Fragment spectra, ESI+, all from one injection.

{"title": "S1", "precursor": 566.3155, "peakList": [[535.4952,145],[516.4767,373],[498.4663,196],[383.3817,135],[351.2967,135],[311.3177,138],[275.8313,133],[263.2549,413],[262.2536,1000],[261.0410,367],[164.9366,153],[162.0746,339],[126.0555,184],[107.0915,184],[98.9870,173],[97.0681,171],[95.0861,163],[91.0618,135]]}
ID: Fragments with one fitting formula: 95.0861 C7H11+. No confident formula. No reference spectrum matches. Eluted at 10.8 min.

{"title": "S2", "precursor": 637.3053, "peakList": [[637.3054,305,"C33H51O8P2+ (precursor)"],[583.2478,66],[582.2462,323],[581.2424,1000,"C29H43O8P2+"],[527.1889,22],[526.1820,122],[525.1802,476,"C25H35O8P2+"],[470.1218,31],[469.1166,110,"C21H27O8P2+"],[394.0895,77],[393.0862,435,"C15H23O8P2+"],[338.0259,50],[337.0243,448],[295.1104,44],[239.0460,72],[189.1634,41,"C14H21+"],[163.0167,20],[147.1163,89,"C11H15+"]]}
ID: Ion formula probably C33H51O8P2+. (p = 0.58). Eluted at 11.1 min.

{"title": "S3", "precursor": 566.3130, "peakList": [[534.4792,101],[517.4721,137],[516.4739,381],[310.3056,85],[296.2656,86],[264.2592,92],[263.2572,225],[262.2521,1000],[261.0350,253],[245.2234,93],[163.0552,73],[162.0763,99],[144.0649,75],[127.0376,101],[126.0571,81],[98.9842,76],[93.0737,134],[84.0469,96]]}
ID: No confident formula. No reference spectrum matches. Eluted at 10.8 min.

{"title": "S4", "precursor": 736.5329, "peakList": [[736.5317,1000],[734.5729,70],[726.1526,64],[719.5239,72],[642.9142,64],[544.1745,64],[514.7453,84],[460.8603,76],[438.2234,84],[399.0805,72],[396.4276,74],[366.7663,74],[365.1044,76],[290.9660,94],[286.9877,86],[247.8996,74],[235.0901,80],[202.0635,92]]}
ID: Ion formula probably C40H75NNaO9+. This ion alone may not settle the call. Eluted at 12.6 min.

{"title": "S5", "precursor": 537.5342, "peakList": [[537.5298,40,"C34H69N2O2+ (precursor)"],[535.3475,43],[535.3066,33],[363.7945,34],[321.1038,35],[301.3204,36],[300.3110,61],[299.3038,317],[284.2832,35],[283.2809,262],[282.2785,1000,"C18H36NO+"],[281.2960,286,"C18H37N2+"],[281.1066,34],[254.2559,55],[186.9070,71],[125.0861,49],[96.1066,45],[89.0654,34]]}
ID: C34H69N2O2+; most likely C34H68N2O2 as [M+H]+. No structure assigned. This scan alone may not settle the call. (p = 0.74). Eluted at 12.6 min.
Possible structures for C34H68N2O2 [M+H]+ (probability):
- N-[2-(hexadecanoylamino)ethyl]hexadecanamide, CCCCCCCCCCCCCCCC(=O)NCCNC(=O)CCCCCCCCCCCCCCC, p=18%
- 2-hexyl-N-[2-(2-hexyldecanoylamino)ethyl]decanamide, CCCCCCCCC(CCCCCC)C(=O)NCCNC(=O)C(CCCCCC)CCCCCCCC, p=3%
- none of these, p=79%

{"title": "S6", "precursor": 714.5499, "peakList": [[711.4196,54],[697.5483,68],[696.5456,98,"C40H74NO8+"],[535.4926,74],[534.4890,185,"C34H64NO3+"],[516.4761,164,"C34H62NO2+"],[504.4781,98,"C33H62NO2+"],[442.3122,56],[368.3167,105,"C22H42NO3+"],[280.2608,149],[272.2561,200],[263.2545,365],[262.2528,1000,"C18H32N+"],[250.2512,131],[245.2269,88,"C18H29+"],[193.1943,102,"C14H25+"],[121.0993,62],[94.0631,56]]}
ID: A weak lead: HexCer 34:2;O3, C40H75NO9, [M+H]+. (p = 0.50). Eluted at 12.6 min.

{"title": "S7", "precursor": 654.3310, "peakList": [[639.3137,60],[638.3059,298,"C32H50NO8P2+"],[637.3063,746,"C33H51O8P2+"],[583.2570,104,"C29H45O8P2+"],[582.2422,316,"C28H42NO8P2+"],[581.2425,1000,"C29H43O8P2+"],[527.1820,49],[526.1777,84,"C24H34NO8P2+"],[525.1806,267,"C25H35O8P2+"],[470.1194,44],[469.1158,80,"C21H27O8P2+"],[449.1593,39],[393.0859,211,"C15H23O8P2+"],[338.0280,49],[337.0237,255,"C11H15O8P2+"],[260.9880,43,"C12H7O3P2+"],[189.1627,38],[138.0502,44]]}
ID: Ion formula probably C33H54NO8P2+. The call may need more than this one scan. (p = 0.61). Eluted at 11.1 min.

{"title": "S8", "precursor": 568.4573, "peakList": [[568.4562,251,"C33H62NO6+ (precursor)"],[483.2666,94],[451.4580,76],[395.3987,72],[370.3438,151],[369.3522,487],[368.3508,1000,"C23H46NO2+"],[329.3264,81],[311.2957,294,"C20H39O2+"],[302.0758,91],[239.1375,87],[200.9711,83],[182.8813,83],[123.1193,277],[103.0964,72],[102.0900,166],[101.0254,91],[84.0855,121]]}
ID: C33H62NO6+; most likely C33H61NO6 as [M+H]+. No structure assigned. This scan alone may not settle the call. (p = 0.75). Eluted at 10.3 min.
Possible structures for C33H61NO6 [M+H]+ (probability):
- CCCCCCCCCCCCCCCCCC(=O)OCCN1C(C)(C)CC(OC(=O)CCC(=O)O)CC1(C)C (in silico), p=15%
- none of these, p=85%

{"title": "S9", "precursor": 537.5355, "peakList": [[537.5278,64],[535.3269,71],[356.0166,66],[320.9257,66],[314.8177,86],[299.3034,266],[286.7856,67],[283.2790,345],[282.2797,1000,"C18H36NO+"],[282.0485,67],[281.2987,247],[273.9289,64],[264.2699,90,"C18H34N+"],[222.9794,62],[220.9502,83],[193.0014,74],[191.0333,76],[177.0295,111]]}
ID: C34H69N2O2+; most likely C34H68N2O2 as [M+H]+. No structure assigned. This scan alone may not settle the call. (p = 0.71). Eluted at 12.8 min.
Possible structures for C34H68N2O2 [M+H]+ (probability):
- N-[2-(hexadecanoylamino)ethyl]hexadecanamide, CCCCCCCCCCCCCCCC(=O)NCCNC(=O)CCCCCCCCCCCCCCC, p=16%
- none of these, p=84%

{"title": "S10", "precursor": 714.5507, "peakList": [[712.4230,141],[696.5447,90,"C40H74NO8+"],[535.4899,65],[534.4885,129,"C34H64NO3+"],[517.4797,109],[516.4745,177],[281.2737,66],[280.2629,159,"C18H34NO+"],[272.2624,102],[263.2532,306],[262.2517,1000,"C18H32N+"],[254.2426,68],[250.2547,122,"C17H32N+"],[233.2261,74,"C17H29+"],[135.1162,65,"C10H15+"],[123.1179,55,"C9H15+"],[121.1001,69],[85.0326,71]]}
ID: A weak lead: HexCer 34:2;O3, C40H75NO9, [M+H]+. (p = 0.50). Eluted at 12.5 min.

{"title": "S11", "precursor": 540.4261, "peakList": [[540.4241,389,"C31H58NO6+ (precursor)"],[422.3953,43],[367.3361,45],[366.3344,81],[342.3277,69],[341.3214,285],[340.3203,1000,"C21H42NO2+"],[300.2926,54],[285.2739,61],[284.2690,102],[283.2618,512,"C18H35O2+"],[254.2161,43],[128.1085,47],[124.1184,45],[123.1174,118,"C9H15+"],[102.1113,53],[102.0909,150,"C5H12NO+"],[81.0733,158]]}
ID: Ion formula probably C31H58NO6+. This scan alone may not settle the call. (p = 0.67). Eluted at 9.6 min.

{"title": "S12", "precursor": 537.5336, "peakList": [[535.3202,161],[534.6382,102],[359.9779,86],[345.0682,108],[333.1759,68],[322.2234,102],[304.0939,84],[299.3059,150,"C18H39N2O+"],[283.2817,100],[282.2780,1000,"C18H36NO+"],[281.2896,299],[254.2413,75],[243.0832,75],[224.0643,71],[203.0533,168],[192.0303,68],[191.1028,97],[157.0081,73]]}
ID: Ion formula probably C34H69N2O2+. (p = 0.56). Eluted at 12.8 min.
Possible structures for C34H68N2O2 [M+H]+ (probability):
- N-[2-(hexadecanoylamino)ethyl]hexadecanamide, CCCCCCCCCCCCCCCC(=O)NCCNC(=O)CCCCCCCCCCCCCCC, p=32%
- none of these, p=68%

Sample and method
Sample origin: Solanum tuberosum
MS platform: maXis Impact
Study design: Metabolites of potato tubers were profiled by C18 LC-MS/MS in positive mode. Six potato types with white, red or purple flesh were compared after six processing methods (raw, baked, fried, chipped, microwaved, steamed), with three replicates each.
Sample: method: C18 reversed-phase, positive polarity, maXis Impact; strain: All Red; material: potato tuber; treatment: Microwaved; flesh color: Red
Study: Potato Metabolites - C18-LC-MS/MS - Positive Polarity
Tags: Potato metabolites
